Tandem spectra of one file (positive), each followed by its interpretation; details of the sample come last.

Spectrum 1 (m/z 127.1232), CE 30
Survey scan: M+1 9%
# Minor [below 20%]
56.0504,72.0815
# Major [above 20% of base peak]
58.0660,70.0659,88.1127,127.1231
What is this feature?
C7H15N2+; most likely C7H14N2 as [M+H]+. No structure assigned. Estimated probability 0.71. Retention 810 s.
Peak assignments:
- 127.1231: precursor
- 88.1127: C5H14N+ loss of C2HN
- 72.0815: C4H10N+ loss of C3H5N
- 70.0659: C4H8N+ loss of C3H7N
- 58.0660: C3H8N+ loss of C4H7N
- 56.0504: C3H6N+ loss of C4H9N

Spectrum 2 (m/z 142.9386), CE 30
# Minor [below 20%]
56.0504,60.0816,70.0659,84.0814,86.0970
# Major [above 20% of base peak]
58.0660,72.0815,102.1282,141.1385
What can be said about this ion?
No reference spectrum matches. Formula: undetermined. The spectrum may be mixed. Retention 814 s.

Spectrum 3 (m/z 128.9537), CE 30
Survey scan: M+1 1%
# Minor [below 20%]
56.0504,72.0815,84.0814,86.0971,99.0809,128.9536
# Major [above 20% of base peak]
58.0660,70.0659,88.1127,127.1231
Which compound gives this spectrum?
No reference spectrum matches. Formula: undetermined. Retention 814 s.

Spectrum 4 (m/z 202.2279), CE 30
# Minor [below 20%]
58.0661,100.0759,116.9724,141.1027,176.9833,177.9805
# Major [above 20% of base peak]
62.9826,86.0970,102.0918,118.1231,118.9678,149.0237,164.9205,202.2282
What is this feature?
Best ion formula, uncertain: C11H28N3+. The call may need more than this one scan. Much of the strong signal is not assigned to this ion. The spectrum may be mixed. Retention 815 s.

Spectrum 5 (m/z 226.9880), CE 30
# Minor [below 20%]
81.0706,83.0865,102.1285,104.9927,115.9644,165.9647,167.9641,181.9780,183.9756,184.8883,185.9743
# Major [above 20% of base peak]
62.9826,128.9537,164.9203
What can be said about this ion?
Reads as inorganic or metal-containing ion. Estimated probability 0.80. The spectrum may be mixed. Retention 812 s.

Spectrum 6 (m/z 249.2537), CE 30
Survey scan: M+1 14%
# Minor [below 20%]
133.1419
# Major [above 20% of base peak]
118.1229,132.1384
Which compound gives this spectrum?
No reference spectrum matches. Formula: undetermined. By mass alone: 132.1384 C7H18NO+, 118.1229 C6H16NO+. Retention 813 s.

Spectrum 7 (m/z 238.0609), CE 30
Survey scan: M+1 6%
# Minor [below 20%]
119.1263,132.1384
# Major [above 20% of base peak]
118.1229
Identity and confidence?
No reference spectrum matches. Formula: undetermined. Retention 810 s.

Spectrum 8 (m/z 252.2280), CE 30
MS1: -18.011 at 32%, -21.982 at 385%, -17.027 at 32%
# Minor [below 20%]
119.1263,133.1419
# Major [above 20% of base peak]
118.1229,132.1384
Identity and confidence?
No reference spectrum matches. Formula: undetermined. By mass alone: 132.1384 C7H18NO+, 118.1229 C6H16NO+. Retention 815 s.

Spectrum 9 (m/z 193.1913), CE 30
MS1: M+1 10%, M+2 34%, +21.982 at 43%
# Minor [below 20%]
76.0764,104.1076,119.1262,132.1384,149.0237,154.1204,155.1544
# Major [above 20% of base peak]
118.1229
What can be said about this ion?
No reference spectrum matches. Formula: undetermined. By mass alone: 132.1384 C7H18NO+, 118.1229 C6H16NO+, 104.1076 C5H14NO+. Retention 810 s.

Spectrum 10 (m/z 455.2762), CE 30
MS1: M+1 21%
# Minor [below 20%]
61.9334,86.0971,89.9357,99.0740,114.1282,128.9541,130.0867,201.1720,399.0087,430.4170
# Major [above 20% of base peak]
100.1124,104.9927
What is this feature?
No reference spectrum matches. Formula: undetermined. By mass alone: 130.0867 C6H12NO2+, 114.1282 C7H16N+, 100.1124 C6H14N+, 86.0971 C5H12N+. Often a marker: 86.0971 (leucine or isoleucine immonium); isomers are possible. Retention 809 s.

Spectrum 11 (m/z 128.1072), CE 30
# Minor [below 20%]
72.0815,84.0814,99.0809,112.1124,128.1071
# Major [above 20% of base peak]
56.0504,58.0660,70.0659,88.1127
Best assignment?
C7H14NO+; most likely C7H13NO as [M+H]+. No structure assigned. Estimated probability 0.86. The spectrum may be mixed. Retention 815 s.
Peak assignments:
- 128.1071: precursor
- 99.0809: C6H11O+ loss of CH3N
- 84.0814: C5H10N+ loss of C2H4O
- 72.0815: C4H10N+ loss of C3H4O
- 70.0659: C4H8N+ loss of C3H6O
- 58.0660: C3H8N+ loss of C4H6O
- 56.0504: C3H6N+ loss of C4H8O

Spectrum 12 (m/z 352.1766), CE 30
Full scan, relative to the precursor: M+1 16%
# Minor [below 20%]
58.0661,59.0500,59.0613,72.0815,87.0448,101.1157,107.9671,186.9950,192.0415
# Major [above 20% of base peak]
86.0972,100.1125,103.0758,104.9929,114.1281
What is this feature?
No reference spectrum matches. Formula: undetermined. By mass alone: 114.1281 C7H16N+, 103.0758 C5H11O2+, 100.1125 C6H14N+, 87.0448 C4H7O2+, 86.0972 C5H12N+, 72.0815 C4H10N+, 59.0500 C3H7O+. Often a marker: 86.0972 (leucine or isoleucine immonium); isomers are possible. Retention 807 s.

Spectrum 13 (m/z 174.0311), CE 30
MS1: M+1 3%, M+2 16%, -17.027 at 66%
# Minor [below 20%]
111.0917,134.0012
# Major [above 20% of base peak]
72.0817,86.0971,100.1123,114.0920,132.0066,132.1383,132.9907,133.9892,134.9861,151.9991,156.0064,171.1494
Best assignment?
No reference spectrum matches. Formula: undetermined. Retention 808 s.

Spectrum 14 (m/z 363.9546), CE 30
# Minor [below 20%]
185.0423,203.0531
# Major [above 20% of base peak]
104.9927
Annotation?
Likely salt cluster ion: C6H11NO8PNa3K+. Estimated probability 0.96. Retention 809 s.

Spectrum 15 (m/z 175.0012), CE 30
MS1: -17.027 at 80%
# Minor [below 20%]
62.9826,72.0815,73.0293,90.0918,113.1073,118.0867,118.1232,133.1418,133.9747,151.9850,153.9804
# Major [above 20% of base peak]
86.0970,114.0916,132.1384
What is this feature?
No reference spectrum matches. Formula: undetermined. Retention 811 s.

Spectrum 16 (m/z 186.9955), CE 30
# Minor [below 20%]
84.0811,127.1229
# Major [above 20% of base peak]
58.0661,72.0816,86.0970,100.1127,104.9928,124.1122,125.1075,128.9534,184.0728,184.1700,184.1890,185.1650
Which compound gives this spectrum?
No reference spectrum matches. Formula: undetermined. The spectrum may be mixed. Retention 815 s.

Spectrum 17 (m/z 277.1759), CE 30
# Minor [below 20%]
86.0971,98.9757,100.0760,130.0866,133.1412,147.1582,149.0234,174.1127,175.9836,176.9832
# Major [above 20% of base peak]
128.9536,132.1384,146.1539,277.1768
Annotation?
Best ion formula, uncertain: C12H25N2O5+. The call may need more than this one scan. Estimated probability 0.68. The spectrum may be mixed. Retention 814 s.
Peak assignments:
- 277.1768: precursor
- 174.1127: C8H16NO3+
- 149.0234: C8H5O3+
- 146.1539: C8H20NO+
- 132.1384: C7H18NO+
- 130.0866: C6H12NO2+
- 100.0760: C5H10NO+
- 86.0971: C5H12N+

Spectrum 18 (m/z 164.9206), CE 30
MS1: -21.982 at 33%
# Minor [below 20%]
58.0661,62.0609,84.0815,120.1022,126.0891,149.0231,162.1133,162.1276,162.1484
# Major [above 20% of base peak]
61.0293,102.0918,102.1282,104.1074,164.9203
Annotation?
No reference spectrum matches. Formula: undetermined. Retention 812 s.

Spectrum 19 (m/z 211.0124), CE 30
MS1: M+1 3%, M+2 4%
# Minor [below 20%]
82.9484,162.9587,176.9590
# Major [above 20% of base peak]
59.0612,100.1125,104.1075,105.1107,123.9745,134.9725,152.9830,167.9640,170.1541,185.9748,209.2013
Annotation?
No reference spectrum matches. Formula: undetermined. By mass alone: 59.0612 C2H7N2+. Retention 809 s.

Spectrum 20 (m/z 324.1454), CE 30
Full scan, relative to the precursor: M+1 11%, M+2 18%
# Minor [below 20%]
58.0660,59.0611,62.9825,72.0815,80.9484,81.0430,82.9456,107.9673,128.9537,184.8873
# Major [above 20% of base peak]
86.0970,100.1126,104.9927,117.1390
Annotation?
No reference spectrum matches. Formula: undetermined. By mass alone: 117.1390 C6H17N2+, 100.1126 C6H14N+, 86.0970 C5H12N+, 72.0815 C4H10N+, 59.0611 C2H7N2+. Often a marker: 86.0970 (leucine or isoleucine immonium); isomers are possible. Retention 807 s.

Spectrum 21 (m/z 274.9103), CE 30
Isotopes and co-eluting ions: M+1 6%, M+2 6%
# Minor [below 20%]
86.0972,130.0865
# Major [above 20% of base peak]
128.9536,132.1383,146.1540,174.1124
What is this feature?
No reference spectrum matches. Formula: undetermined. Retention 813 s.

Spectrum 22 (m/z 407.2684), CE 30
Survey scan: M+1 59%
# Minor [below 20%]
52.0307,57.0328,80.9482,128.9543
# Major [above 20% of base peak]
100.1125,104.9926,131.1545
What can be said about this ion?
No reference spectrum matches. Formula: undetermined. By mass alone: 131.1545 C7H19N2+, 100.1125 C6H14N+. Retention 808 s.

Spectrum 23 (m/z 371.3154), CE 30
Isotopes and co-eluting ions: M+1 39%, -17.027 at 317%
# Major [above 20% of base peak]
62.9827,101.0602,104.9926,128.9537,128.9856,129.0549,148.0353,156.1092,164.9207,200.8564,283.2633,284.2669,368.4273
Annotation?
Best ion formula, uncertain: C22H43O4+. The call may need more than this one scan. Much of the strong signal is not assigned to this ion. Retention 812 s.

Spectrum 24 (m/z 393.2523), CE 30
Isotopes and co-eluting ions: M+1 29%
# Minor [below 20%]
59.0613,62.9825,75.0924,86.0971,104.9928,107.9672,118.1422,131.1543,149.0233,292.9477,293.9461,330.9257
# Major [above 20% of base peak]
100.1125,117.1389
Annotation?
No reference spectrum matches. Formula: undetermined. By mass alone: 131.1543 C7H19N2+, 117.1389 C6H17N2+, 100.1125 C6H14N+, 86.0971 C5H12N+, 75.0924 C3H11N2+, 59.0613 C2H7N2+. Retention 807 s.

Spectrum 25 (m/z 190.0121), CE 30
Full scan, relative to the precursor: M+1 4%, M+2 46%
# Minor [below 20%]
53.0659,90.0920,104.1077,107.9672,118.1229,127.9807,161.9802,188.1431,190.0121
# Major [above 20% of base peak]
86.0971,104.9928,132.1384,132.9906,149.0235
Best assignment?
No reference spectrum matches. Formula: undetermined. Retention 809 s.

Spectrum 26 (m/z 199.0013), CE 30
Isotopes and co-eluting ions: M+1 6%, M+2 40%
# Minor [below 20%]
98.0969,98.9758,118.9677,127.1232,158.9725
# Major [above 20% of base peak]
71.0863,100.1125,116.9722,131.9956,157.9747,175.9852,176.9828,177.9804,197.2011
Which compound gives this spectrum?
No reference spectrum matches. Formula: undetermined. Retention 812 s.

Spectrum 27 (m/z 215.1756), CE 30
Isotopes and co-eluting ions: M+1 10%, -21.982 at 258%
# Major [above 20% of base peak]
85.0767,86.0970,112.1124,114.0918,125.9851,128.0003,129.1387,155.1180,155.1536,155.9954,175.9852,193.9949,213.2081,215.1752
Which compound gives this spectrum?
C11H23N2O2+; most likely C11H22N2O2 as [M+H]+. No structure assigned. Retention 813 s.

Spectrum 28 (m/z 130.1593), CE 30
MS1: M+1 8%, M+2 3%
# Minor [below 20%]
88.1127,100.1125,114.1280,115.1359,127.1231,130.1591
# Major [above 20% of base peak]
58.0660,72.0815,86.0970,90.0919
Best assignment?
The ion is C8H20N+. Estimated probability 0.95. Retention 812 s.
Peak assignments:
- 130.1591: precursor
- 114.1280: C7H16N+ loss of CH4
- 100.1125: C6H14N+ loss of C2H6
- 88.1127: C5H14N+ loss of C3H6
- 86.0970: C5H12N+ loss of C3H8
- 72.0815: C4H10N+ loss of C4H10
- 58.0660: C3H8N+ loss of C5H12
Structure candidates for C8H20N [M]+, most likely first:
- diethyl-methyl-propylazanium, CCC[N+](C)(CC)CC 6%
- Tetraethylammonium, CC[N+](CC)(CC)CC 4%
- other 90%

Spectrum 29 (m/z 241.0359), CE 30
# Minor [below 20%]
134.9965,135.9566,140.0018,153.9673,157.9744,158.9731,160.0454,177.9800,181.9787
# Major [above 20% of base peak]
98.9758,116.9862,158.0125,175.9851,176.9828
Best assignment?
Reads as inorganic or metal-containing ion. Estimated probability 0.80. The spectrum may be mixed. Retention 810 s.

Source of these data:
Organism or sample type: Homo sapiens
Acquired on: Thermo Q Exactive Orbitrap
Material: cultured cells
Strain: mobilized peripheral blood CD34+ cells
Sample: chromatography: Reversed phase; ACQUITY UPLC HSS T3 (150 x 2.1mm,1.8um); group: mPB-CD34+
Title: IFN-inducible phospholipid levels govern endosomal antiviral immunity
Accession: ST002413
